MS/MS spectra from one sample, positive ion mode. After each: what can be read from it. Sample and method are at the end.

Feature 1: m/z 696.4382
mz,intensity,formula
87.0441,14,C4H7O2+
89.0599,100,C4H9O2+ (piece *CCOCCO)
133.0860,62,C6H13O3+ (piece *CCOCCOCCO)
175.0972,2,
177.1125,13,C8H17O4+ (piece *CCOCCOCCOCCO)
-> [M+NH4]+ of C30H62O16, probably HO-PEG15-OH, OCCOCCOCCOCCOCCOCCOCCOCCOCCOCCOCCOCCOCCOCCOCCO. (p = 0.89). Eluted at 4.9 min.
Chance of each structure for C30H62O16 [M+NH4]+: HO-PEG15-OH, OCCOCCOCCOCCOCCOCCOCCOCCOCCOCCOCCOCCOCCOCCOCCO (0.89); something else (0.11)

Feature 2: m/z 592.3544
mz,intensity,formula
87.0441,15,C4H7O2+
89.0599,100,C4H9O2+
111.9847,4,
117.0544,7,C5H9O3+
120.9522,3,
133.0859,64,C6H13O3+
177.1116,14,C8H17O4+
205.1077,9,C9H17O5+
287.9367,4,
294.1920,4,
327.2666,4,
455.8742,4,
-> Ion C25H54NO14+, likely [M+NH4]+ of C25H50O14; structure open. (p = 0.84). Eluted at 5.1 min.
Chance of each structure for C25H50O14 [M+NH4]+: O=C(O)CCOCCOCCOCCOCCOCCOCCOCCOCCOCCOCCOCCO (0.13); O=COCCOCCOCCOCCOCCOCCOCCOCCOCCOCCOCCOCCO (in silico) (0.12); COC(=O)COCCOCCOCCOCCOCCOCCOCCOCCOCCOCCOCCO (0.09); something else (0.66)

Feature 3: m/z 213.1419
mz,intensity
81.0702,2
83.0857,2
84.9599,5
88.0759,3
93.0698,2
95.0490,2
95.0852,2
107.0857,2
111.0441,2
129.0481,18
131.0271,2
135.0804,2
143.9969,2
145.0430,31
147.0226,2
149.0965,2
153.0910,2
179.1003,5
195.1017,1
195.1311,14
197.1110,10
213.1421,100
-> Precursor loses H2O to 195.1311. By mass alone: 107.0857 C8H11+, 95.0852 C7H11+, 93.0698 C7H9+, 83.0857 C6H11+, 81.0702 C6H9+. Eluted at 5.4 min.

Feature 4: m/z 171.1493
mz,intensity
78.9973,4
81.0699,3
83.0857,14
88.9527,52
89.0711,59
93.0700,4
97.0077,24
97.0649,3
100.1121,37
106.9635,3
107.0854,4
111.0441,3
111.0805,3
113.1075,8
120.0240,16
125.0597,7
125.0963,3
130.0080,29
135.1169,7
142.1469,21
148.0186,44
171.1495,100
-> Tentative composition C9H19N2O+. A better scan would help confirm this. Eluted at 5.6 min.

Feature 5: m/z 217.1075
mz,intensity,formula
80.9480,6,
83.0493,11,C5H7O+
89.0600,5,C4H9O2+
101.0597,11,C5H9O2+
111.0443,55,C6H7O2+
111.1172,4,C8H15+
123.9611,2,
125.0962,3,
129.0545,13,C6H9O3+ loss of C4H8O2
129.0697,6,
153.0906,2,
155.0705,86,C8H11O3+ loss of C2H6O2
173.0810,77,C8H13O4+ loss of C2H4O
192.2374,3,
199.0952,4,
217.1065,100,precursor
-> [M+H]+ of C10H16O5; best candidate, uncertain: Lactone G (AA-DEG), O=C1CCCCC(=O)OCCOCCO1. (p = 0.61). Eluted at 5.6 min.
Chance of each structure for C10H16O5 [M+H]+: Lactone G (AA-DEG), O=C1CCCCC(=O)OCCOCCO1 (0.61); something else (0.39)

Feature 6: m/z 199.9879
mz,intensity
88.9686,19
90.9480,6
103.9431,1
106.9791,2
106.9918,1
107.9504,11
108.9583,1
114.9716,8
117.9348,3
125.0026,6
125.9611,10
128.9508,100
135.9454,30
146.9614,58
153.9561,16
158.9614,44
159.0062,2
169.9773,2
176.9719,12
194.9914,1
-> Reads as inorganic or metal-containing ion. (p = 0.80). Eluted at 5.7 min.

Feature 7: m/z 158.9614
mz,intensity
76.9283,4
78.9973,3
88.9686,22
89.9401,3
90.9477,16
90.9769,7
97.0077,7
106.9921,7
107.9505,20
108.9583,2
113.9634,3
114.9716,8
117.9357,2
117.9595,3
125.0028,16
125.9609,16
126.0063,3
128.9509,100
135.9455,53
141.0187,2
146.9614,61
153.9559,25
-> Reads as inorganic or metal-containing ion. (p = 0.80). Eluted at 5.8 min.

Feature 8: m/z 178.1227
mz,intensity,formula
91.0543,12,C7H7+ loss of C4H9NO
119.0493,39,C8H7O+ loss of C3H9N
178.1228,100,precursor
-> Composition C11H16NO+; not identified further. (p = 1.00). Eluted at 6.1 min.
Chance of each structure for C11H16NO [M]+: trimethyl(phenacyl)azanium, C[N+](C)(C)CC(=O)c1ccccc1 (0.28); (2-formylphenyl)methyl-trimethylazanium, C[N+](C)(C)Cc1ccccc1C=O (0.18); [(E)-2-(4-hydroxyphenyl)ethenyl]-trimethylazanium, C[N+](C)(C)C=Cc1ccc(O)cc1 (0.13); trimethyl-(4-methylbenzoyl)azanium, Cc1ccc(C(=O)[N+](C)(C)C)cc1 (0.05); something else (0.36)

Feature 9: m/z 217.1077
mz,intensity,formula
80.9480,5,
81.0700,3,
83.0494,13,C5H7O+
89.0599,12,C4H9O2+
93.9813,3,
97.1016,4,C7H13+
101.0597,20,C5H9O2+
105.0586,3,
111.0442,62,C6H7O2+
111.1170,4,C8H15+
125.0970,3,
128.9733,2,
129.0547,18,C6H9O3+ loss of C4H8O2
129.0702,10,
135.0815,3,
147.0807,3,
155.0705,95,C8H11O3+ loss of C2H6O2
173.0811,84,C8H13O4+ loss of C2H4O
199.0778,3,
199.0965,11,C10H15O4+ loss of H2O
217.1066,100,precursor
-> [M+H]+ of C10H16O5; best candidate, uncertain: Lactone G (AA-DEG), O=C1CCCCC(=O)OCCOCCO1. (p = 0.61). Eluted at 6.3 min.
Chance of each structure for C10H16O5 [M+H]+: Lactone G (AA-DEG), O=C1CCCCC(=O)OCCOCCO1 (0.61); something else (0.39)

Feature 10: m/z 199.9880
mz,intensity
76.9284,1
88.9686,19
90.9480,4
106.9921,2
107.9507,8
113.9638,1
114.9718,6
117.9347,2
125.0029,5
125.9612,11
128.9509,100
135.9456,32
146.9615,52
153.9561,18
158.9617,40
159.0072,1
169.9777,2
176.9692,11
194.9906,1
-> Reads as inorganic or metal-containing ion. (p = 0.80). Eluted at 6.4 min.

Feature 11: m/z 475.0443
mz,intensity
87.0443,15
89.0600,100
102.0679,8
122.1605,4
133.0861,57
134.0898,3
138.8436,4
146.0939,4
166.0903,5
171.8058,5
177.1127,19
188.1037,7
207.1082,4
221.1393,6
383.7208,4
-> By mass alone: 89.0600 C4H9O2+, 87.0443 C4H7O2+. Often a marker: 89.0600 (polyethylene glycol unit); isomers are possible. Eluted at 6.5 min.

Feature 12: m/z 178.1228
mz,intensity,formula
91.0544,12,C7H7+ loss of C4H9NO
119.0493,38,C8H7O+ loss of C3H9N
178.1229,100,precursor
-> Composition C11H16NO+; not identified further. (p = 1.00). Eluted at 6.8 min.
Chance of each structure for C11H16NO [M]+: trimethyl(phenacyl)azanium, C[N+](C)(C)CC(=O)c1ccccc1 (0.28); (2-formylphenyl)methyl-trimethylazanium, C[N+](C)(C)Cc1ccccc1C=O (0.18); [(E)-2-(4-hydroxyphenyl)ethenyl]-trimethylazanium, C[N+](C)(C)C=Cc1ccc(O)cc1 (0.13); trimethyl-(4-methylbenzoyl)azanium, Cc1ccc(C(=O)[N+](C)(C)C)cc1 (0.05); something else (0.36)

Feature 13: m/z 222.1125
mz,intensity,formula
87.0441,1,C4H7O2+
91.0544,9,C7H7+
118.0416,2,
119.0493,32,C8H7O+
135.0441,9,C8H7O2+ loss of C4H9NO
158.9893,1,
163.0389,19,C9H7O3+ loss of C3H9N
163.0753,6,C10H11O2+ loss of C2H5NO
175.9868,1,
178.1228,33,C11H16NO+ loss of CO2
215.9149,1,
222.1126,100,precursor
-> Ion C12H16NO3+, likely [M+H]+ of C12H15NO3; structure open. (p = 0.84). Eluted at 7.1 min.

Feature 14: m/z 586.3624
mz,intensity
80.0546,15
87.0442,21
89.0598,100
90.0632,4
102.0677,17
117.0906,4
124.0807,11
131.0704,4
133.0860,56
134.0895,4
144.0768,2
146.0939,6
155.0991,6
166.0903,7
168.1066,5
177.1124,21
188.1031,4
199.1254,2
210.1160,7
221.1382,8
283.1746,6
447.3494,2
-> By mass alone: 89.0598 C4H9O2+, 87.0442 C4H7O2+. Often a marker: 89.0598 (polyethylene glycol unit); isomers are possible. Eluted at 7.1 min.

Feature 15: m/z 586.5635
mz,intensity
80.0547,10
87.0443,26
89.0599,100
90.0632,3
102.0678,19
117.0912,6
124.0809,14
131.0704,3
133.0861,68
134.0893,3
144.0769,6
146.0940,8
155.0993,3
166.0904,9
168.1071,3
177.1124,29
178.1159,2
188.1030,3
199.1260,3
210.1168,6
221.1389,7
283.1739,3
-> By mass alone: 89.0599 C4H9O2+, 87.0443 C4H7O2+. Often a marker: 89.0599 (polyethylene glycol unit); isomers are possible. Eluted at 7.1 min.

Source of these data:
Instrument: Q-Exactive
Study design: Non-targeted LC-MS/MS of dissolved organic matter extracts from seawater at a pier. Runs appear to cover different sample volumes or extraction amounts (100, 500, 1000, 1L1g) with five replicates each plus blanks.
Method: Q-Exactive LC-MS/MS
Run type: blank
Dataset: DOM Scripps Pier - 02162016
